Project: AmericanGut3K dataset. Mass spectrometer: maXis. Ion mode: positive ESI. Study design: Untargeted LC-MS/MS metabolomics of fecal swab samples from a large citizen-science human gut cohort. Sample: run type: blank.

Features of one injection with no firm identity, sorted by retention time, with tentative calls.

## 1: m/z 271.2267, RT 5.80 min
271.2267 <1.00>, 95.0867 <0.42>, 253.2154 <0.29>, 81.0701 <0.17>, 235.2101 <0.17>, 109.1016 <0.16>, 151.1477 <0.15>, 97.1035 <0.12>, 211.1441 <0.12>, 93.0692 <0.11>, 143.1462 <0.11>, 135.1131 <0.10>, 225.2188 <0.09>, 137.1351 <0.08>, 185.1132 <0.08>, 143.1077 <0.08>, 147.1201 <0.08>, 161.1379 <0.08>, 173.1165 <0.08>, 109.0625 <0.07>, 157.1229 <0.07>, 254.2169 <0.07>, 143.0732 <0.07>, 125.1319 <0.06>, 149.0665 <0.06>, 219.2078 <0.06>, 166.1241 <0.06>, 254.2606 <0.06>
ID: Ion formula C16H31O3+; adduct and structure open.

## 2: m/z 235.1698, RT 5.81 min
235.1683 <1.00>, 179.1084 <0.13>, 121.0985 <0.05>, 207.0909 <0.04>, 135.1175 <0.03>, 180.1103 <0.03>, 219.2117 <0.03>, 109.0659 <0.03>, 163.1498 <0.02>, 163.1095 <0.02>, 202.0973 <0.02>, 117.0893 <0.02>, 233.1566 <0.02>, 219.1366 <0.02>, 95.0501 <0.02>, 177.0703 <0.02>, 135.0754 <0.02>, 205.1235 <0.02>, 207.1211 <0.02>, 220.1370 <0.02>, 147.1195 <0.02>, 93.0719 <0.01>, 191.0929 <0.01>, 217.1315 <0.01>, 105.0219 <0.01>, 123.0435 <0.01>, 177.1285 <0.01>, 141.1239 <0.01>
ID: Ion formula C15H23O2+; adduct and structure open. A better scan would help confirm this.

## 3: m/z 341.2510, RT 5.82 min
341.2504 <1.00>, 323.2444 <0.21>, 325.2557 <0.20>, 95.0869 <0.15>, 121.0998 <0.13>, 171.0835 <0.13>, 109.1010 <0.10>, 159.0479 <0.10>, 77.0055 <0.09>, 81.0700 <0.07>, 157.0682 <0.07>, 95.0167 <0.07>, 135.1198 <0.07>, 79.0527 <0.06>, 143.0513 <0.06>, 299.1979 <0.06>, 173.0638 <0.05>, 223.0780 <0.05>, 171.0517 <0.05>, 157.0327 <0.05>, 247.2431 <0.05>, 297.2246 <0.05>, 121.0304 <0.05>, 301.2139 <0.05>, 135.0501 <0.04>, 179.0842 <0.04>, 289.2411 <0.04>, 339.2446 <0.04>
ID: Ion formula probably C20H37O2S+. A better scan would help confirm this.

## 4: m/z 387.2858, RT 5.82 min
117.0912 <1.00> C6H13O2+, 175.1329 <0.57> C9H19O3+, 99.0806 <0.20> C6H11O+, 233.1724 <0.16>, 108.0869 <0.15>, 146.1134 <0.14>, 137.1074 <0.08> C8H13N2+, 115.0743 <0.08> C6H11O2+, 291.2151 <0.08> C15H31O5+ (loss of C5H8N2), 349.2613 <0.08>, 385.2187 <0.06>, 385.2487 <0.05>, 77.0062 <0.05>, 77.0568 <0.05>, 101.0985 <0.05>, 327.2686 <0.04>, 118.0954 <0.04>, 387.2852 <0.04> C20H39N2O5+ (precursor), 271.2052 <0.04>, 225.0508 <0.04>, 131.0882 <0.03>, 349.2119 <0.03>, 368.2603 <0.03>, 157.0864 <0.03>, 165.0707 <0.03>, 166.1253 <0.03>, 174.9960 <0.03>, 199.0799 <0.03>
ID: Ion formula probably C20H39N2O5+. A better scan would help confirm this. Estimated probability 0.81.

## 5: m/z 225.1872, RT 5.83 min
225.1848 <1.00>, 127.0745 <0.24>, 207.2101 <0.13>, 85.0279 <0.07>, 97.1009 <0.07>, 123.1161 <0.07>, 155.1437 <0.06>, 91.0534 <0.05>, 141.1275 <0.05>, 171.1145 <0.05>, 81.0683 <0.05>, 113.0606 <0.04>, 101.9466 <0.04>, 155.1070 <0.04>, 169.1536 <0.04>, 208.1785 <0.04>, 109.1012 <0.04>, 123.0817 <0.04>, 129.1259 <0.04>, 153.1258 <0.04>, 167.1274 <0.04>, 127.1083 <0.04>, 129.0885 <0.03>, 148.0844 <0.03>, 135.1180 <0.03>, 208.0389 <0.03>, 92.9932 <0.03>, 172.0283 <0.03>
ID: Small ions: 155.1437 C10H19O+, 155.1070 C9H15O2+. No confident formula. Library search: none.

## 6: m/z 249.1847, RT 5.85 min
249.1849 <1.00> C16H25O2+ (precursor), 193.1223 <0.33> C12H17O2+ (loss of C4H8), 137.1341 <0.06>, 137.0613 <0.04>, 83.0839 <0.04>, 194.1221 <0.04>, 89.0605 <0.03>, 85.0996 <0.03>, 195.1306 <0.03>, 90.0674 <0.02>, 159.8311 <0.02>, 97.0647 <0.02> C6H9O+ (loss of C10H16O), 109.1043 <0.02>, 227.0492 <0.02>, 229.9563 <0.02>, 149.0012 <0.02>, 218.0796 <0.02>, 79.0544 <0.02> C6H7+ (loss of C10H18O2), 117.0714 <0.02>, 149.1309 <0.02>, 161.0950 <0.02> C11H13O+ (loss of C5H12O), 186.1947 <0.02>, 189.0721 <0.02>, 200.0086 <0.01>, 233.1346 <0.01>, 147.1158 <0.01> C11H15+ (loss of C5H10O2), 211.9961 <0.01>, 121.0289 <0.01>
ID: Ion formula probably C16H25O2+. Estimated probability 0.84.
Chance of each structure for C16H24O2 [M+H]+: 3',5'-Bis(tert-butyl)-4'-hydroxyacetophenone, CC(=O)c1cc(C(C)(C)C)c(O)c(C(C)(C)C)c1 11%; something else 89%

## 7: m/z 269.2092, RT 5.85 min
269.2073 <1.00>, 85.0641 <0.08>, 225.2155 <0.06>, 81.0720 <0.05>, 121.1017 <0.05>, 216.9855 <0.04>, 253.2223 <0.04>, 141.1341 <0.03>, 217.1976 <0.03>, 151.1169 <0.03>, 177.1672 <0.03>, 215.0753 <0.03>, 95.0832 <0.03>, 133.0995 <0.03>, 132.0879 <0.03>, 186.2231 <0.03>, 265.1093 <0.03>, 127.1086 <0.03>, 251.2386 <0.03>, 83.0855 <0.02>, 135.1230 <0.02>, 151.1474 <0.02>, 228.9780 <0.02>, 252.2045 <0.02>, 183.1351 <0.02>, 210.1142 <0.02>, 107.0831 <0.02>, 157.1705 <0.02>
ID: Small ions: 151.1474 C11H19+, 83.0855 C6H11+. No confident formula. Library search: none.

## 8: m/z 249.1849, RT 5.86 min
249.1854 <1.00> C16H25O2+ (precursor), 193.1224 <0.33> C12H17O2+ (loss of C4H8), 194.1236 <0.05>, 137.0593 <0.04> C8H9O2+ (loss of C8H16), 177.0893 <0.01>, 211.1382 <0.01>, 231.2036 <0.01>, 136.0813 <0.01>, 222.1409 <0.01>, 175.1175 <0.01>, 183.0814 <0.01>, 233.1305 <0.01>
ID: Ion formula C16H25O2+; adduct and structure open. A better scan would help confirm this. Estimated probability 0.91.

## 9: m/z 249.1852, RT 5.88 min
249.1847 <1.00> C16H25O2+ (precursor), 193.1224 <0.26> C12H17O2+ from *c1cc(C(C)=O)cc(C(C)(C)C)c1O, 194.1270 <0.03>, 137.0613 <0.03>, 138.0627 <0.01>
ID: Likely 3',5'-Bis(tert-butyl)-4'-hydroxyacetophenone, CC(=O)c1cc(C(C)(C)C)c(O)c(C(C)(C)C)c1 (C16H24O2, [M+H]+). Estimated probability 0.86.
Chance of each structure for C16H24O2 [M+H]+: 3',5'-Bis(tert-butyl)-4'-hydroxyacetophenone, CC(=O)c1cc(C(C)(C)C)c(O)c(C(C)(C)C)c1 86%; 1-(3,5-dibutyl-4-hydroxyphenyl)ethanone, CCCCc1cc(C(C)=O)cc(CCCC)c1O 4%; something else 10%

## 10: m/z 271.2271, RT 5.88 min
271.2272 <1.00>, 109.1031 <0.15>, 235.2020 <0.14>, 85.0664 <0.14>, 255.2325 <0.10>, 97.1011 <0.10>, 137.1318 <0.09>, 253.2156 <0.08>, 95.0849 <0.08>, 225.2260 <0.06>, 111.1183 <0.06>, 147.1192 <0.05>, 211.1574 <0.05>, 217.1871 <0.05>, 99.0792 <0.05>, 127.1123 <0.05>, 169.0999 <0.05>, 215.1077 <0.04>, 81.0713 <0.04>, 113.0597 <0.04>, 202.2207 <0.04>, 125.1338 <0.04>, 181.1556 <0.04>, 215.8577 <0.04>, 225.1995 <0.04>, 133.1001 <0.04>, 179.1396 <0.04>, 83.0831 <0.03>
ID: Ion formula probably C16H31O3+.

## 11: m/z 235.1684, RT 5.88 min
235.1692 <1.00> C15H23O2+ (precursor), 179.1064 <0.22> C11H15O2+ (loss of C4H8), 203.1464 <0.03>, 179.1761 <0.02>, 173.0585 <0.02>, 105.0330 <0.01> C7H5O+ (loss of C8H18O), 133.0986 <0.01>, 161.1281 <0.01>, 119.0850 <0.01> C9H11+ (loss of C6H12O2), 219.1331 <0.01>, 220.1491 <0.01>, 135.1161 <0.01> C10H15+ (loss of C5H8O2), 180.1077 <0.01>, 93.0714 <0.01>, 178.0943 <0.01>, 209.1521 <0.01> C13H21O2+ (loss of C2H2), 109.1007 <0.01> C8H13+ (loss of C7H10O2), 177.0598 <0.01>, 153.0345 <0.01>, 216.1426 <0.01>, 188.1441 <0.01>
ID: Ion formula probably C15H23O2+. Estimated probability 0.65.

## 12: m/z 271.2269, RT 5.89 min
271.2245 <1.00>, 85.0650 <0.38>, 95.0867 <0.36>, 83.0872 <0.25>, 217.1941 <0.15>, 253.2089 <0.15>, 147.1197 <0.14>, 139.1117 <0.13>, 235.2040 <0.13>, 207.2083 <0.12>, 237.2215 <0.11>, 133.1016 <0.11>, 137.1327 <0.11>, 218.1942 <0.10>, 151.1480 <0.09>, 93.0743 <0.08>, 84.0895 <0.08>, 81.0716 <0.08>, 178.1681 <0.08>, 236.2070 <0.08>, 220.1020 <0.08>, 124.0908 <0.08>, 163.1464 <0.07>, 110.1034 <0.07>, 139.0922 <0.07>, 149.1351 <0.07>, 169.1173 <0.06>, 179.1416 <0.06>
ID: Ion formula C16H31O3+; adduct and structure open.

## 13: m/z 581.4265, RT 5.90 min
157.1221 <1.00> C9H17O2+, 99.0805 <0.44> C6H11O+, 215.1628 <0.22> C12H23O3+, 101.0969 <0.12> C6H13O+, 117.0899 <0.11> C6H13O2+, 115.0765 <0.07>, 100.0856 <0.07>, 291.1799 <0.06> C14H27O6+, 309.1855 <0.06> C21H25O2+, 81.0704 <0.05> C6H9+, 123.1178 <0.05>, 175.1345 <0.05>, 327.2789 <0.05>, 579.3151 <0.05>, 273.1886 <0.04>, 537.5498 <0.04>, 303.3118 <0.04>, 291.2318 <0.04> C19H31O2+, 111.1178 <0.04>, 265.1896 <0.04>, 319.2407 <0.04>, 565.4996 <0.04>, 578.3882 <0.04>, 184.0644 <0.04>, 232.9142 <0.04>, 366.9402 <0.04>, 507.3872 <0.04>, 368.2885 <0.04>
ID: Ion formula probably C30H61O10+. Estimated probability 0.84.
Chance of each structure: PPG (10), CC(O)COC(C)COC(C)COC(C)COC(C)COC(C)COC(C)COC(C)COC(C)COC(C)CO as [M+H-H2O]+ 10%; CCC(C)(C)C(=O)OC(C)COC(C)COC(C)COC(C)COC(C)COC(C)COC(C)COC(C)CO as [M+H]+ 3%; something else 87%

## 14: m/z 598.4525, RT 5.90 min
87.0435 <1.00> C4H7O2+, 598.4522 <0.62> C30H64NO10+ (precursor), 157.1222 <0.44> C9H17O2+, 99.0805 <0.25> C6H11O+, 203.1288 <0.25> C13H17NO+•, 581.4236 <0.19> C30H61O10+ (loss of NH3), 215.1628 <0.18> C12H23O3+, 117.0898 <0.13> C6H13O2+, 145.0838 <0.10>, 582.4290 <0.10>, 88.0475 <0.07>, 115.0742 <0.07> C6H11O2+, 273.2078 <0.07>, 261.1673 <0.07>, 101.0969 <0.07> C6H13O+, 271.2382 <0.06>, 327.2798 <0.05>, 233.1658 <0.05>, 407.3086 <0.05>, 596.3608 <0.05>, 341.1743 <0.05>, 341.3024 <0.05>, 262.1774 <0.04>, 323.2487 <0.04>, 209.2347 <0.04>, 595.3788 <0.03>, 323.0466 <0.03>, 175.0953 <0.03>
ID: Ion formula probably C30H64NO10+. Estimated probability 0.51.

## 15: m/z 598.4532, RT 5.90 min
598.4503 <1.00> C30H64NO10+ (precursor), 87.0438 <0.98> C4H7O2+, 157.1223 <0.61> C9H17O2+, 581.4269 <0.27> C30H61O10+ (loss of NH3), 203.1265 <0.23> C10H19O4+, 99.0804 <0.22> C6H11O+, 215.1645 <0.22> C12H23O3+, 175.1356 <0.09>, 117.0902 <0.09> C6H13O2+, 158.1252 <0.08>, 582.4255 <0.07>, 145.0847 <0.07> C7H13O3+, 273.2047 <0.06> C15H29O4+, 115.0746 <0.06> C6H11O2+, 561.3589 <0.04>, 291.2152 <0.04> C15H31O5+, 331.2473 <0.03>, 101.0977 <0.03>, 100.0825 <0.03>, 341.3023 <0.03>, 293.2023 <0.03>, 319.2153 <0.03>, 233.1797 <0.02>, 262.1682 <0.02>, 88.0474 <0.02>, 204.1273 <0.02>, 253.2141 <0.02>, 261.1681 <0.02>
ID: Ion formula probably C30H64NO10+. Estimated probability 0.51.

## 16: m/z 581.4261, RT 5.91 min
157.1228 <1.00> C9H17O2+, 99.0801 <0.54> C6H11O+, 215.1617 <0.19>, 158.1262 <0.14>, 273.2040 <0.11> C15H29O4+, 115.0746 <0.09> C6H11O2+, 175.1363 <0.08>, 101.0959 <0.07> C6H13O+, 581.4175 <0.06>, 349.2599 <0.06> C18H37O6+, 117.0913 <0.06> C6H13O2+, 578.4049 <0.06>, 100.0841 <0.06>, 233.1719 <0.03>, 216.1659 <0.03>, 159.1279 <0.03>, 382.7362 <0.03>, 213.1624 <0.03>, 237.2299 <0.03>, 284.1202 <0.03>, 219.1456 <0.02>, 537.2927 <0.02>, 579.3776 <0.02>, 239.0808 <0.02>, 562.4023 <0.02>, 407.3022 <0.02>
ID: C30H61O10+; most likely C30H60O10 as [M+H]+. No structure assigned. Estimated probability 0.83.
Chance of each structure: C=CCOCC(C)OCC(C)OCC(C)OCC(C)OCC(C)OCC(C)OCC(C)OCC(C)OCC(C)O as [M+H]+ (in silico) 13%; C=CCOC(C)COC(C)COC(C)COC(C)COC(C)COC(C)COC(C)COC(C)COC(C)CO as [M+H]+ (in silico) 4%; PPG (10), CC(O)COC(C)COC(C)COC(C)COC(C)COC(C)COC(C)COC(C)COC(C)COC(C)CO as [M+H-H2O]+ 3%; something else 80%

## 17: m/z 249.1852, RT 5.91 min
249.1842 <1.00> C16H25O2+ (precursor), 193.1220 <0.31> C12H17O2+ (loss of C4H8), 194.1240 <0.04>, 95.0869 <0.03>, 137.0592 <0.03> C8H9O2+ (loss of C8H16), 233.1576 <0.02>, 219.1070 <0.02>, 137.0975 <0.02>, 123.1132 <0.02>, 176.0687 <0.01>, 109.1008 <0.01> C8H13+ (loss of C8H12O2), 223.1705 <0.01>, 175.1549 <0.01>, 132.0548 <0.01>, 105.0686 <0.01>, 171.0372 <0.01>, 195.0452 <0.01>, 212.9668 <0.01>
ID: Ion formula probably C16H25O2+. A better scan would help confirm this. Estimated probability 0.84.

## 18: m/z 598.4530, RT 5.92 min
598.4532 <1.00> C30H64NO10+ (precursor), 87.0439 <0.89> C4H7O2+, 157.1221 <0.51> C9H17O2+, 99.0805 <0.28> C6H11O+, 581.4238 <0.28> C30H61O10+ (loss of NH3), 203.1286 <0.21> C10H19O4+, 215.1635 <0.21> C12H23O3+, 582.4267 <0.12>, 145.0845 <0.12>, 233.1738 <0.11> C12H25O4+, 117.0897 <0.09>, 273.2026 <0.07>, 261.1714 <0.06>, 158.1246 <0.05>, 175.1321 <0.05> C9H19O3+, 331.2486 <0.04>, 88.0482 <0.04>, 561.3702 <0.03>, 327.2690 <0.03>, 389.2966 <0.03>, 271.2329 <0.03>, 101.0963 <0.03>, 173.1162 <0.03>, 216.1615 <0.03>, 367.2722 <0.03>, 204.1275 <0.03>, 319.2149 <0.02>, 349.2598 <0.02>
ID: Ion formula probably C30H64NO10+. Estimated probability 0.51.

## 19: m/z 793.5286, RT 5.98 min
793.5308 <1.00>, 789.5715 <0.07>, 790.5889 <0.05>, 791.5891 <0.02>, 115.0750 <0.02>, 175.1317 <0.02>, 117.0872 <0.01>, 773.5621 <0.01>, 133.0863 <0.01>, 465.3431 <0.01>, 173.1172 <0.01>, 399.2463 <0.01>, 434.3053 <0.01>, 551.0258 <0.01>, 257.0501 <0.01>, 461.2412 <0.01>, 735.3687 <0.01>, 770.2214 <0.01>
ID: Small ions: 173.1172 C9H17O3+, 133.0863 C6H13O3+. No confident formula. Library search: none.
